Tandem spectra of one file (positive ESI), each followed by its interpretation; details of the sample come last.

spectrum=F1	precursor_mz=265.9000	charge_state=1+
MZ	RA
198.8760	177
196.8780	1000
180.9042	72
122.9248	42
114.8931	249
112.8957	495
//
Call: Likely inorganic or metal-containing ion. Observed at 14 s.

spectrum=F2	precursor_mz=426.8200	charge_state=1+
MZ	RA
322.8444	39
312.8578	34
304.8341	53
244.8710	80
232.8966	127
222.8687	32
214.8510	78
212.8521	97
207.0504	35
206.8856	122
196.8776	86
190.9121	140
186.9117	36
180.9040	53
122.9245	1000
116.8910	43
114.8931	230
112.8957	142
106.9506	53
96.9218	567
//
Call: Likely inorganic or metal-containing ion. Observed at 15 s.

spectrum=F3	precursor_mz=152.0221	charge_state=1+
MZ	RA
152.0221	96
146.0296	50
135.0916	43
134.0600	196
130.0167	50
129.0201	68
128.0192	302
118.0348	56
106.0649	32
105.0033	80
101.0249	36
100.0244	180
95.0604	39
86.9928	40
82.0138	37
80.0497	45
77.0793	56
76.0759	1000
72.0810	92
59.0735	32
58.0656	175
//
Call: Composition C4H7KN3O+; not identified further. Another ion of the same compound would help confirm this. Some main peaks are unassigned, so the spectrum may be mixed. Observed at 17 s.

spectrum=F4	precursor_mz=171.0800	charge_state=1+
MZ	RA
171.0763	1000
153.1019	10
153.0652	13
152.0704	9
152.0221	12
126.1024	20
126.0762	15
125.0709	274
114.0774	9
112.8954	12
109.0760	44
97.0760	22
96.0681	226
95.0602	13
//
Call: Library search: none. No confident formula. Observed at 17 s.

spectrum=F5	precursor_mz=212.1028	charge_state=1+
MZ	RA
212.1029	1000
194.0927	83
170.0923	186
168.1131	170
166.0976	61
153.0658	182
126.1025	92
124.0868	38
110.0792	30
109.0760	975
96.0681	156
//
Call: Fragment formulas: 170.0923 C7H12N3O2+, 168.1131 C8H14N3O+, 153.0658 C7H9N2O2+, 109.0760 C6H9N2+. [M+H]+ of C9H13N3O3, probably N-Acetyl-3-methylhistidine, CC(=O)NC(Cc1cncn1C)C(=O)O. Class: Carboxylic acids and derivatives. Observed at 19 s.
Ranked candidates for C9H13N3O3 [M+H]+: N-Acetyl-3-methylhistidine, CC(=O)NC(Cc1cncn1C)C(=O)O 71% | N-Acetyl-1-methyl-histidine, CC(=O)NC(Cc1cn(C)cn1)C(=O)O 7% | none of these 22%

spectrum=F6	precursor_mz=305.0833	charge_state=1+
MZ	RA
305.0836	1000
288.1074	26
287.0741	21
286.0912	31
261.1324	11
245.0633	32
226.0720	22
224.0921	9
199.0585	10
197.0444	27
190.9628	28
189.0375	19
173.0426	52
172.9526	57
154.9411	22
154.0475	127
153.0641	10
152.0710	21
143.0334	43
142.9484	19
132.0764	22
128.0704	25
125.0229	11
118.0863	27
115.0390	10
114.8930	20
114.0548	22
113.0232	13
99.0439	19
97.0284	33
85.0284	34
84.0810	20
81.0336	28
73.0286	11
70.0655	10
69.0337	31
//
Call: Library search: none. No confident formula. Precursor loses C2H4O2 to 245.0633. Fragments with one fitting formula: 125.0229 C6H5O3+, 113.0232 C5H5O3+, 99.0439 C5H7O2+, 97.0284 C5H5O2+, 85.0284 C4H5O2+, 84.0810 C5H10N+, 81.0336 C5H5O+, 69.0337 C4H5O+. Often a marker: 84.0810 (lysine or pipecolate immonium); isomers are possible. Observed at 19 s.

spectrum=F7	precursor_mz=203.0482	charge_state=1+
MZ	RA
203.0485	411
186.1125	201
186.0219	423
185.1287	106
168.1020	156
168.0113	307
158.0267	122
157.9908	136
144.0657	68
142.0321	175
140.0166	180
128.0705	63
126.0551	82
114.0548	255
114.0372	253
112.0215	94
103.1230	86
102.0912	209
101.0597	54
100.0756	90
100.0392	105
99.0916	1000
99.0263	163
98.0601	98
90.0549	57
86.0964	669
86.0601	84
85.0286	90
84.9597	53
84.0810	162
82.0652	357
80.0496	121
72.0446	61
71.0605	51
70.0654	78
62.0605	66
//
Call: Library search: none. No confident formula. Precursor loses NH3 to 186.0219, H2O + NH3 to 168.0113, CH3NO to 158.0267, C2H7N to 157.9908. Fragments with one fitting formula: 114.0548 C5H8NO2+, 100.0392 C4H6NO2+, 99.0916 C5H11N2+, 98.0601 C5H8NO+, 85.0286 C4H5O2+, 84.0810 C5H10N+, 82.0652 C5H8N+, 80.0496 C5H6N+. Often a marker: 84.0810 (lysine or pipecolate immonium); isomers are possible. Observed at 23 s.

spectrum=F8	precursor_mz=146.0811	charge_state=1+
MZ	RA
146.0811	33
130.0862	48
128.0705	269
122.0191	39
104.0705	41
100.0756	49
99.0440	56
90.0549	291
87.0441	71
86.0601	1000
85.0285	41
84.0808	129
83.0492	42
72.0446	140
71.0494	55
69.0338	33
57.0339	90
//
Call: Composition C6H12NO3+; not identified further. A better scan would help confirm this. Observed at 24 s.

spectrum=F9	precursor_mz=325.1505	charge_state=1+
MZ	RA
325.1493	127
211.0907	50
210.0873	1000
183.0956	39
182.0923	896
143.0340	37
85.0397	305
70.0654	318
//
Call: Tentative composition C14H21N4O5+. Observed at 24 s.

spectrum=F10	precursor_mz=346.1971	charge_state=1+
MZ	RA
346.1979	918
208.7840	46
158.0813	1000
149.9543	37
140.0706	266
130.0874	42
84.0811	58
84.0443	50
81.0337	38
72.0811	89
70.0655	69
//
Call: Fragment formulas: 158.0813 C7H12NO3+, 140.0706 C7H10NO2+. C15H28N3O6+; most likely C15H27N3O6 as [M+H]+. No structure assigned. Observed at 25 s.
Ranked candidates for C15H27N3O6 [M+H]+: O=C(O)CCC(=O)NCCCCNCCCNC(=O)CCC(=O)O (in silico) 14% | CC(=O)NC(CCCCNCCCNC(=O)CCC(=O)O)C(=O)O (in silico) 3% | none of these 83%

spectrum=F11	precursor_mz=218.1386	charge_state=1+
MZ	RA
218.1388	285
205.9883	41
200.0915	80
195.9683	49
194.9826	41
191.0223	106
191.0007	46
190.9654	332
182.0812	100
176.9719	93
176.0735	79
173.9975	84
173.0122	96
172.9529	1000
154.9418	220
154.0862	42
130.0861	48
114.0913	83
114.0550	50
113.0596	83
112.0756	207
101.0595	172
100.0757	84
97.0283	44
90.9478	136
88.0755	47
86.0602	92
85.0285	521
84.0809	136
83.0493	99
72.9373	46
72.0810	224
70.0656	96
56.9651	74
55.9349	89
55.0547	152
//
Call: Fragment formulas: 85.0285 C4H5O2+, 72.0810 C4H10N+. Tentative composition C10H20NO4+. Observed at 25 s.

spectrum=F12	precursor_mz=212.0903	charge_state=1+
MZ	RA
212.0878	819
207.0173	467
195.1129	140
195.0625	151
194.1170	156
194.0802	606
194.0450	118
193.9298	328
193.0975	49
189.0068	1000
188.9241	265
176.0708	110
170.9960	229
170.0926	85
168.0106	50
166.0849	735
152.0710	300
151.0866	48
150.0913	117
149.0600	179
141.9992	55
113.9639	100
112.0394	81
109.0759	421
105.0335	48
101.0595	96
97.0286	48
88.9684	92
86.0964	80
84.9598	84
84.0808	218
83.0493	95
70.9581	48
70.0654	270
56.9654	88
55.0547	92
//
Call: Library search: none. No confident formula. Precursor loses H2O to 194.0802, CH2O2 to 166.0849. Fragments with one fitting formula: 152.0710 C8H10NO2+, 150.0913 C9H12NO+, 109.0759 C6H9N2+, 101.0595 C5H9O2+, 84.0808 C5H10N+, 83.0493 C5H7O+, 70.0654 C4H8N+, 55.0547 C4H7+. Often a marker: 84.0808 (lysine or pipecolate immonium), 70.0654 (proline immonium); isomers are possible. Observed at 27 s.

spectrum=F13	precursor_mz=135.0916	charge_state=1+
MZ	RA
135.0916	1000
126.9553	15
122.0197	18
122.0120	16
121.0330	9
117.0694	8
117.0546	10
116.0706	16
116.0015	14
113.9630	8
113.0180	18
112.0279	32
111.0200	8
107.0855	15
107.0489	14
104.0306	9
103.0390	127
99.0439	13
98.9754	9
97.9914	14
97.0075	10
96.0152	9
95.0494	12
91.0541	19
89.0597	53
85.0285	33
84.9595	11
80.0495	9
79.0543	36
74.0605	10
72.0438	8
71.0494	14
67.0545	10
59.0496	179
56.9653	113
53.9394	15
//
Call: Main product ions: 91.0541 C7H7+, 79.0543 C6H7+, 67.0545 C5H7+. Tentative composition C8H11N2+. Observed at 27 s.

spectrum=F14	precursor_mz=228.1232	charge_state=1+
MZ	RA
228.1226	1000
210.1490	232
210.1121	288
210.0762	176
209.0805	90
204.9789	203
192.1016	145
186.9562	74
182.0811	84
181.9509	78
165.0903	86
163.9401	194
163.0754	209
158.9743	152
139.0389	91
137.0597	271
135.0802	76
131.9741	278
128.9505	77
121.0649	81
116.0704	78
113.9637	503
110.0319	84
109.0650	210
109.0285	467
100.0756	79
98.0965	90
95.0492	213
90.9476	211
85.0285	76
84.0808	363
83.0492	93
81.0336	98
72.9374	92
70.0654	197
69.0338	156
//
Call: Fragments: 210.1121 C11H16NO3+, 137.0597 C8H9O2+, 109.0285 C6H5O2+, 84.0808 C5H10N+. Tentative composition C11H18NO4+. Observed at 28 s.

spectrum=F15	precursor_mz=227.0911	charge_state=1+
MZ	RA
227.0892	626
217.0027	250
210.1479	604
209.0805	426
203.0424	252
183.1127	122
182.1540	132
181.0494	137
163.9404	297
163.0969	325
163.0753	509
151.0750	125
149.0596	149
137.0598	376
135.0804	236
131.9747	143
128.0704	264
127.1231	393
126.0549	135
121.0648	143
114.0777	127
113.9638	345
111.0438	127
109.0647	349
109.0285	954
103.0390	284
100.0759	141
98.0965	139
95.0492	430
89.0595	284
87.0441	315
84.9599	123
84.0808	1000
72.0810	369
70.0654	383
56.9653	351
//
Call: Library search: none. No confident formula. Precursor loses H2O to 209.0805, C2H6O to 181.0494, CH2O2 + H2O to 163.0753, C5H8O4 to 95.0492. Fragments with one fitting formula: 163.0969 C7H15O4+, 137.0598 C8H9O2+, 109.0647 C7H9O+, 109.0285 C6H5O2+, 95.0492 C6H7O+, 84.0808 C5H10N+, 72.0810 C4H10N+, 70.0654 C4H8N+. Often a marker: 84.0808 (lysine or pipecolate immonium), 70.0654 (proline immonium); isomers are possible. Observed at 30 s.

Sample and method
Species: Homo sapiens
Instrument: Q Exactive
Extract: 80% methanol
Time: 19:00 h
Material: saliva
Data set: SEED - Saliva Dataset
MassIVE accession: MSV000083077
